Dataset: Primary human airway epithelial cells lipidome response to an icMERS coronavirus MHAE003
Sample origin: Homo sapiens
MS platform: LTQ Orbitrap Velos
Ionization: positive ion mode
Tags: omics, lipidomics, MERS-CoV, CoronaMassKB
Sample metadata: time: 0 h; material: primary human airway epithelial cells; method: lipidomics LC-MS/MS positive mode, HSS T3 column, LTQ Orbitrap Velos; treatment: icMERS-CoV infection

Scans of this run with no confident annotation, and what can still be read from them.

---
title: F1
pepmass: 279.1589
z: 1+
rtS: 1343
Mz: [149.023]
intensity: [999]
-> Tentatively Dibutyl phthalate, CCCCOC(=O)c1ccccc1C(=O)OCCCC or a related isomer (C16H22O4, [M+H]+). Likely class: Benzene and substituted derivatives.
Candidates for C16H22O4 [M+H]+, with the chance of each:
- Dibutyl phthalate, CCCCOC(=O)c1ccccc1C(=O)OCCCC (52%)
- Diisobutyl phthalate, CC(C)COC(=O)c1ccccc1C(=O)OCC(C)C (7%)
- MEHP, CCCCC(CC)COC(=O)c1ccccc1C(=O)O (5%)
- none of these (36%)

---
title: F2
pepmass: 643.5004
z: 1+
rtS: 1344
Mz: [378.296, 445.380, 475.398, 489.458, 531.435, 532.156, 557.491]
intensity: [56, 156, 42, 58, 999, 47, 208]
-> Reads as inorganic or metal-containing ion. A better scan would help confirm this.

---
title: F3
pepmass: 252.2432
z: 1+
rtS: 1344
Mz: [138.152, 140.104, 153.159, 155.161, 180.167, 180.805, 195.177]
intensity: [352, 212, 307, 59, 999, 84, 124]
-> Ion formula C15H30N3+; adduct and structure open. A better scan would help confirm this. Some main peaks are unassigned, so the spectrum may be mixed.

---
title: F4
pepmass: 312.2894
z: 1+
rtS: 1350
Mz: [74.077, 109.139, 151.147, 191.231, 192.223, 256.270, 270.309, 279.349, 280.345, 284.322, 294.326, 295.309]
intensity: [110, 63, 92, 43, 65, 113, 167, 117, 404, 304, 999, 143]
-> Ion formula probably C19H38NO2+. Some main peaks are unassigned, so the spectrum may be mixed.

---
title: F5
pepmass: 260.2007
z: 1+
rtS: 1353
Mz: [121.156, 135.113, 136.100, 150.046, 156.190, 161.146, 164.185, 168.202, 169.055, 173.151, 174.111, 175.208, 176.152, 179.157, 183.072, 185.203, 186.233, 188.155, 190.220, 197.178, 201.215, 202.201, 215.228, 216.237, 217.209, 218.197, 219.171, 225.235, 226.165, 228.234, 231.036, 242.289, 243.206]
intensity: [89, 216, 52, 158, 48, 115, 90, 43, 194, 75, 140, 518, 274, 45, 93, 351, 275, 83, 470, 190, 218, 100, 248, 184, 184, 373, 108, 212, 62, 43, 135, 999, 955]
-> Ion formula probably C17H26NO+. Some main peaks are unassigned, so the spectrum may be mixed.

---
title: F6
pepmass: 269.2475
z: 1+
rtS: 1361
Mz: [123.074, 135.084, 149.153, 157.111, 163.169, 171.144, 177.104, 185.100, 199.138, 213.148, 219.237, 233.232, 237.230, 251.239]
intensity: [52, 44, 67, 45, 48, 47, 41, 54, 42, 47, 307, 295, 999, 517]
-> Ion formula probably C17H33O2+. Some main peaks are unassigned, so the spectrum may be mixed.

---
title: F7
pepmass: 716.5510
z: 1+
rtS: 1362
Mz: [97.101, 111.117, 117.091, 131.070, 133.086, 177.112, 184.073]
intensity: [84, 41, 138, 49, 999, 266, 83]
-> Tentatively CCCCCCCCCCCCCCOCCOCCOCCOCCOCCOCCOCCOCCOCCOCCOCCO or a related isomer (C36H74O12, [M+NH4]+). Likely class: Organooxygen compounds.
Candidates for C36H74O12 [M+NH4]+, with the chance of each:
- CCCCCCCCCCCCCCOCCOCCOCCOCCOCCOCCOCCOCCOCCOCCOCCO (52%)
- none of these (48%)

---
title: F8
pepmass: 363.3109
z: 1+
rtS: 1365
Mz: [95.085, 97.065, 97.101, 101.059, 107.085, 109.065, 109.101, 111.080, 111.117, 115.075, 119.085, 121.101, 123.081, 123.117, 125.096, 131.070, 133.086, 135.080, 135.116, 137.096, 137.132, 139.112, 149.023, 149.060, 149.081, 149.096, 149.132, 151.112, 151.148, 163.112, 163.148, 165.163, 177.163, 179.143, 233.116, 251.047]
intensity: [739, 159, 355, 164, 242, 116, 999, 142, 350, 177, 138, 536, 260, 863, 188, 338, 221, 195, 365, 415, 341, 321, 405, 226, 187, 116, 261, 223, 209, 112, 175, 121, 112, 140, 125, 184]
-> By mass alone: 135.116 C10H15+, 123.117 C9H15+, 121.101 C9H13+, 109.101 C8H13+, 95.085 C7H11+. Ranked ion formulas (unconfirmed): C20H43O5+ 0.43.

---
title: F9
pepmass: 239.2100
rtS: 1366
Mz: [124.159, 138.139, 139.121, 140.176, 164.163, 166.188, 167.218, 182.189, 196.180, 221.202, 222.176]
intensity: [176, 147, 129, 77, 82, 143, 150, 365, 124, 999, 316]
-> Ion formula probably C14H27N2O+. A better scan would help confirm this.

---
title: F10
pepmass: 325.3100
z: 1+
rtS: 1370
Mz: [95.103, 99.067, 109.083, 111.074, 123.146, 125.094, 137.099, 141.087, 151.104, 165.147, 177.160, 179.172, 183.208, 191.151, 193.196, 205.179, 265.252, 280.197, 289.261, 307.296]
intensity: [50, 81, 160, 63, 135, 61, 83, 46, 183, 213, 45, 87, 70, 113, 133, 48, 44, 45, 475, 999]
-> Ion formula probably C21H41O2+. Some main peaks are unassigned, so the spectrum may be mixed.

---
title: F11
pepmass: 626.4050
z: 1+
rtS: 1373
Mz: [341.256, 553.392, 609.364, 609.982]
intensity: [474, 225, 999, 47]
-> Ion formula C37H56NO7+; adduct and structure open. A better scan would help confirm this.

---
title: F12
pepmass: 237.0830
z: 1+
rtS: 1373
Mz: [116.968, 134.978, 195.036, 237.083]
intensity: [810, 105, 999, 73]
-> Reads as calcium adduct ion (CaC8H21O3S+).

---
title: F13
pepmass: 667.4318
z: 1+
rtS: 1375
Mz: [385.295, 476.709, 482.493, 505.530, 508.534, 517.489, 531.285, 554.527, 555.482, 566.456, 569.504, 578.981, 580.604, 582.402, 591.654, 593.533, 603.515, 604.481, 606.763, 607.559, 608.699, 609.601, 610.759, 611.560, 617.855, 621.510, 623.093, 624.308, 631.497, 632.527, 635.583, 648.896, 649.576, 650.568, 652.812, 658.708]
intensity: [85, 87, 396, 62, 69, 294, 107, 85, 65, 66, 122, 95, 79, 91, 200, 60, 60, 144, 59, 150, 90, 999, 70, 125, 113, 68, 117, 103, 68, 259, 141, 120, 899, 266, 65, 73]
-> Ion formula probably C39H59N2O7+. Another ion of the same compound would help confirm this. Some main peaks are unassigned, so the spectrum may be mixed.

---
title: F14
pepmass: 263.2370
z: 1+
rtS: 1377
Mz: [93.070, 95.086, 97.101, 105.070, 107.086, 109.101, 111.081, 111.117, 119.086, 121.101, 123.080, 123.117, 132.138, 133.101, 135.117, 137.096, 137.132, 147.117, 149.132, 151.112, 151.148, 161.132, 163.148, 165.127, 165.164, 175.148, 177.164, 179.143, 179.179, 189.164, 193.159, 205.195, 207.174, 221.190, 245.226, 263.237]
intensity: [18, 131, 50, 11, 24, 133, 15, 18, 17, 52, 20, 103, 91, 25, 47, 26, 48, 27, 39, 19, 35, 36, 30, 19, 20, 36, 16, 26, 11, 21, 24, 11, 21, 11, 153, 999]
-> Neutral losses: H2O to 245.226, C4H8 to 207.174. C18H31O+; most likely C18H32O2 as [M+H-H2O]+. No structure assigned. Likely class: Fatty Acyls.

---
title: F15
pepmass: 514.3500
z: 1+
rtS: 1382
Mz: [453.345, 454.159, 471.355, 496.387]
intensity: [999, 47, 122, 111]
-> Ion formula probably C24H53NO8P+. A better scan would help confirm this.

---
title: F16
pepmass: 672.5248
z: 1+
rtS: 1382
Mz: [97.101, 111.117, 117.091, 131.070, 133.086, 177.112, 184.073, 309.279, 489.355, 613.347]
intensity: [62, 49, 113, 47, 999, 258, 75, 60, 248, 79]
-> Tentatively CCCCCCCCCCCCCCOCCOCCOCCOCCOCCOCCOCCOCCOCCOCCO or a related isomer (C34H70O11, [M+NH4]+). Likely class: Organooxygen compounds.
Candidates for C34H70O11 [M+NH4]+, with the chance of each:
- CCCCCCCCCCCCCCOCCOCCOCCOCCOCCOCCOCCOCCOCCOCCO (53%)
- none of these (47%)
